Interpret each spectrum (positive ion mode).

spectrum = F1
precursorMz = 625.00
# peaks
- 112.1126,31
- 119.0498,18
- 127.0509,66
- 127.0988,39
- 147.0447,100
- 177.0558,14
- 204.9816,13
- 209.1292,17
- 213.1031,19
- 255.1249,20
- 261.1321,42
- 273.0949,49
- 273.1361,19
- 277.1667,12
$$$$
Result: Likely inorganic or metal-containing ion. A better scan would help confirm this. (p = 0.78). Eluted at 165 s.

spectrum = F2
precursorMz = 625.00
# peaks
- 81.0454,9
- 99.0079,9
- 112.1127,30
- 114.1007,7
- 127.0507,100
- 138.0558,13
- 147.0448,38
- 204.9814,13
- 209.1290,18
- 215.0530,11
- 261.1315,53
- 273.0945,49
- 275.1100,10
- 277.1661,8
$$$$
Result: Likely inorganic or metal-containing ion. A better scan would help confirm this. (p = 0.78). Eluted at 167 s.

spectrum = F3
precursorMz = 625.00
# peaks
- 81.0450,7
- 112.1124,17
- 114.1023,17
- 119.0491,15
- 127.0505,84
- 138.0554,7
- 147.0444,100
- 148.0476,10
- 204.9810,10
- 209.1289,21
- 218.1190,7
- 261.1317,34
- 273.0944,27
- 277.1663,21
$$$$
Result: Likely inorganic or metal-containing ion. A better scan would help confirm this. (p = 0.78). Eluted at 166 s.

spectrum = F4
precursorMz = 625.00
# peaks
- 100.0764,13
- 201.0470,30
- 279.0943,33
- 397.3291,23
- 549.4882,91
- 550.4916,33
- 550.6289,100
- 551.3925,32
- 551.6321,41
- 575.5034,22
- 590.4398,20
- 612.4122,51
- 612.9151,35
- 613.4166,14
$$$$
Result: Likely siloxane background ion. A better scan would help confirm this. (p = 0.93). Eluted at 749 s.

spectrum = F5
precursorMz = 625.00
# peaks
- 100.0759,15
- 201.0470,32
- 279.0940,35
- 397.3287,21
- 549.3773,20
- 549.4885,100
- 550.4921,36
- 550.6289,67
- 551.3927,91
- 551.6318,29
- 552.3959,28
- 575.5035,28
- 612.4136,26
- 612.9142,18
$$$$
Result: Likely siloxane background ion. A better scan would help confirm this. (p = 0.93). Eluted at 751 s.

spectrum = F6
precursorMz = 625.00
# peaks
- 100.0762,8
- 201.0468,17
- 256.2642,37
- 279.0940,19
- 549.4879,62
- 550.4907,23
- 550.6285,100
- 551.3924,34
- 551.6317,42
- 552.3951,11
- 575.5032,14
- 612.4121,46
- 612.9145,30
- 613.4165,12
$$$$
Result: Likely siloxane background ion. A better scan would help confirm this. (p = 0.93). Eluted at 748 s.

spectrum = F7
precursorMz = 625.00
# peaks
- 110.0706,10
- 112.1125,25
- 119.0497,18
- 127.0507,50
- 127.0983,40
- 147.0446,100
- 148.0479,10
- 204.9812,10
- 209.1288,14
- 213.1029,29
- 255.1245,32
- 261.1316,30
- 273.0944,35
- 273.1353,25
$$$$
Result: Likely inorganic or metal-containing ion. A better scan would help confirm this. (p = 0.78). Eluted at 164 s.

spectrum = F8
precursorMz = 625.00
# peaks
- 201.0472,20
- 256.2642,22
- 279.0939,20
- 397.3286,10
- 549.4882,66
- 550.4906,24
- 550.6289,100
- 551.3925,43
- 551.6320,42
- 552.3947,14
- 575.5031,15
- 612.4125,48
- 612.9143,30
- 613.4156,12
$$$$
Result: Likely siloxane background ion. A better scan would help confirm this. (p = 0.93). Eluted at 748 s.

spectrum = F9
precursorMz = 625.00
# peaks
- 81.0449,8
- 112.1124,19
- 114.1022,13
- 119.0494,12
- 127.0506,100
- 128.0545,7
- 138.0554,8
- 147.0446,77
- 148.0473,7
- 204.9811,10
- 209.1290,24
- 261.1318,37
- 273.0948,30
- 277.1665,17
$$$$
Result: Likely inorganic or metal-containing ion. A better scan would help confirm this. (p = 0.78). Eluted at 166 s.

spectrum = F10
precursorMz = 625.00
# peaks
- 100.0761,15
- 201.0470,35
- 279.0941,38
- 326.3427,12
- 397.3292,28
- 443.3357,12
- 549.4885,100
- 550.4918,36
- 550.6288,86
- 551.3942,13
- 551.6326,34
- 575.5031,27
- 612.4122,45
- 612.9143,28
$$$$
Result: Likely siloxane background ion. A better scan would help confirm this. (p = 0.93). Eluted at 750 s.

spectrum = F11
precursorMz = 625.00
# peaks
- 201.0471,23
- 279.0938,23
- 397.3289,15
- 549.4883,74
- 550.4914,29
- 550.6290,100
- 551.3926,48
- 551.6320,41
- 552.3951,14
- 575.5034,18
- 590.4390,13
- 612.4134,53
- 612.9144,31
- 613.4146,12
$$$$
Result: Likely siloxane background ion. A better scan would help confirm this. (p = 0.93). Eluted at 748 s.

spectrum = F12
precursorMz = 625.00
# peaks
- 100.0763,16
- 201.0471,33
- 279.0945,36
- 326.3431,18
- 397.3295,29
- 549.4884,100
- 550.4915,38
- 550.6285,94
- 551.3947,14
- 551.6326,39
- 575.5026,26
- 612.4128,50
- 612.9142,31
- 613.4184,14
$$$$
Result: Likely siloxane background ion. A better scan would help confirm this. (p = 0.93). Eluted at 750 s.

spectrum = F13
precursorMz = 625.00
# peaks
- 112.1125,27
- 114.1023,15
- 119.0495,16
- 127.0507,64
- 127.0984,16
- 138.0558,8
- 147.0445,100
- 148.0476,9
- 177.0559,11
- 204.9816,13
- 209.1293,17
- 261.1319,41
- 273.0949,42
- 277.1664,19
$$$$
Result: Likely inorganic or metal-containing ion. A better scan would help confirm this. (p = 0.78). Eluted at 165 s.

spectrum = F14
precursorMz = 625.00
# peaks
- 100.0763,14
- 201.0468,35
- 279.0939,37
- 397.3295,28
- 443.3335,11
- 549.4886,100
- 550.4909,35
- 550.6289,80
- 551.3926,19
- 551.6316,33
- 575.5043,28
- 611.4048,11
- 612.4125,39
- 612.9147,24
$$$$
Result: Likely siloxane background ion. A better scan would help confirm this. (p = 0.93). Eluted at 750 s.

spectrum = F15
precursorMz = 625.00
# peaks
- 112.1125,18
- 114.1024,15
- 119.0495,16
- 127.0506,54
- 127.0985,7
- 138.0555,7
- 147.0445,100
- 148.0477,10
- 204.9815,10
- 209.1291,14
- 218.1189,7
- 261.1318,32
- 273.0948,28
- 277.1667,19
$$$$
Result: Likely inorganic or metal-containing ion. A better scan would help confirm this. (p = 0.78). Eluted at 165 s.

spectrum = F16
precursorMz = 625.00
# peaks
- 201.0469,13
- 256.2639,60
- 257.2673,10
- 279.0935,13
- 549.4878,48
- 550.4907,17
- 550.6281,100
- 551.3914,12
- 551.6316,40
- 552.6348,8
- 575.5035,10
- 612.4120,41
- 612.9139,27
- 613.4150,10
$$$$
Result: Likely siloxane background ion. A better scan would help confirm this. (p = 0.93). Eluted at 747 s.

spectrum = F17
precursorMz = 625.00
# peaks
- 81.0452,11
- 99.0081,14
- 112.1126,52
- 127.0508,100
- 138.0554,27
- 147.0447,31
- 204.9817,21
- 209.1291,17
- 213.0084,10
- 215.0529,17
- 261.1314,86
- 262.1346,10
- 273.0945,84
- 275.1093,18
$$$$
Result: Likely inorganic or metal-containing ion. A better scan would help confirm this. (p = 0.78). Eluted at 167 s.

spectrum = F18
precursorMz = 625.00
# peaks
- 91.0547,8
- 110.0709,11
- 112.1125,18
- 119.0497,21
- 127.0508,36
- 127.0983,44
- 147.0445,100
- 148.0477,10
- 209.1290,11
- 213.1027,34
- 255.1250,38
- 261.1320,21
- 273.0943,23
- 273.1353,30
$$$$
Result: Likely inorganic or metal-containing ion. A better scan would help confirm this. (p = 0.78). Eluted at 164 s.

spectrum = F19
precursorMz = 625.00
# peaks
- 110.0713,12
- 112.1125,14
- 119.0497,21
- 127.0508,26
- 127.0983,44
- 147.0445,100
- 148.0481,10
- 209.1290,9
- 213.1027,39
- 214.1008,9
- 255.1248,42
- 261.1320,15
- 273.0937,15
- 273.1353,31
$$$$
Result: Likely inorganic or metal-containing ion. A better scan would help confirm this. (p = 0.78). Eluted at 164 s.

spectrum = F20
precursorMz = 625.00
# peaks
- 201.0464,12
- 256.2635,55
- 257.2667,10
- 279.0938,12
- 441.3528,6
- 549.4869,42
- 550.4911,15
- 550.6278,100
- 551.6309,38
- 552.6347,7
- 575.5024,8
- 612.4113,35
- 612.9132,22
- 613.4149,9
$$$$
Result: Likely siloxane background ion. A better scan would help confirm this. (p = 0.93). Eluted at 747 s.

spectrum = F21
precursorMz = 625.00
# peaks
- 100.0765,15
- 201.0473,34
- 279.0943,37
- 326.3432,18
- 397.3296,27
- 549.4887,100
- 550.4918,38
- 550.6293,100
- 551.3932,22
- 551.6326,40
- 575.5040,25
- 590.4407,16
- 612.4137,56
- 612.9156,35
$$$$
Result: Likely siloxane background ion. A better scan would help confirm this. (p = 0.93). Eluted at 749 s.

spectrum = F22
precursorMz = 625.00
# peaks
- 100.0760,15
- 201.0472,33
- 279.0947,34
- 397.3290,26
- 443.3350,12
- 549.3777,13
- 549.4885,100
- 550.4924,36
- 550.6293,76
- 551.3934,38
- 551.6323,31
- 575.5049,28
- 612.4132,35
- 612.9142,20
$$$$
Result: Likely siloxane background ion. A better scan would help confirm this. (p = 0.93). Eluted at 750 s.

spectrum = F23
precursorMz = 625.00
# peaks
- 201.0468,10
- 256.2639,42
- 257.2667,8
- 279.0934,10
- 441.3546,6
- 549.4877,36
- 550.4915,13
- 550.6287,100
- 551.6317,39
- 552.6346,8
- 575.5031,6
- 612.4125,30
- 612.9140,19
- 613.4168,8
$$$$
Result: Likely siloxane background ion. A better scan would help confirm this. (p = 0.93). Eluted at 747 s.

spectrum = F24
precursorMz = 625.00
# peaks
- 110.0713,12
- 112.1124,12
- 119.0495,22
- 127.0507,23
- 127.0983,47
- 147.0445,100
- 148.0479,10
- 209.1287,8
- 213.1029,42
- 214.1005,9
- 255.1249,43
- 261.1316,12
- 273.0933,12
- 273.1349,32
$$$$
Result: Likely inorganic or metal-containing ion. A better scan would help confirm this. (p = 0.78). Eluted at 164 s.

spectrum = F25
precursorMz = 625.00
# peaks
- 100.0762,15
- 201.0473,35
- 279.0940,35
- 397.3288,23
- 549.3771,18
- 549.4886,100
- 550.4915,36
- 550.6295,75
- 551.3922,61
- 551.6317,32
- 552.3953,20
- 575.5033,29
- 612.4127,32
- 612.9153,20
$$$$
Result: Likely siloxane background ion. A better scan would help confirm this. (p = 0.93). Eluted at 751 s.

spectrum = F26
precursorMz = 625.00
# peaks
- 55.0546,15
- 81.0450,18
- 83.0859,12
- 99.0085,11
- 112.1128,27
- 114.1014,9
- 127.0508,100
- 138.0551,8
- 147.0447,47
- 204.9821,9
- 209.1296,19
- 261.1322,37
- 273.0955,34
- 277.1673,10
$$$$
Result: Likely inorganic or metal-containing ion. A better scan would help confirm this. (p = 0.78). Eluted at 167 s.

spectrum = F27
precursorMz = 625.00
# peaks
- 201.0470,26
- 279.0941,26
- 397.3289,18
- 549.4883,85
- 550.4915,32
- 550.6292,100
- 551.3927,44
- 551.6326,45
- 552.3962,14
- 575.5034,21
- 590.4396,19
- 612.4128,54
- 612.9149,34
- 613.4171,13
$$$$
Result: Likely siloxane background ion. A better scan would help confirm this. (p = 0.93). Eluted at 749 s.

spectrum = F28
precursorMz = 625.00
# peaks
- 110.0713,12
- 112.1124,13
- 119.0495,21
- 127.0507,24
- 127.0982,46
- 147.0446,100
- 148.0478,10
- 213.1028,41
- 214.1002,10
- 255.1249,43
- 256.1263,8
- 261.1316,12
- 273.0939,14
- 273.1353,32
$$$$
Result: Likely inorganic or metal-containing ion. A better scan would help confirm this. (p = 0.78). Eluted at 163 s.

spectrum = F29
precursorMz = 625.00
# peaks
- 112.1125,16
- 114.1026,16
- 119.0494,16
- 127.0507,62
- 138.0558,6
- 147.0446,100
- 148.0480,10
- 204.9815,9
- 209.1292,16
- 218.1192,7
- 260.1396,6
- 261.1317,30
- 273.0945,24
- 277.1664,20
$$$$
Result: Likely inorganic or metal-containing ion. A better scan would help confirm this. (p = 0.78). Eluted at 166 s.

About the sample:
Source given for the study: cover crops
Preparation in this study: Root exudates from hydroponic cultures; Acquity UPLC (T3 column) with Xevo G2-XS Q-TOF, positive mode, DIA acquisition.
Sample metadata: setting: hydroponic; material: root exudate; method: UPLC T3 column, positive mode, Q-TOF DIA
Dataset: CoverCrop RootExudates LCMS/MS DIA
MassIVE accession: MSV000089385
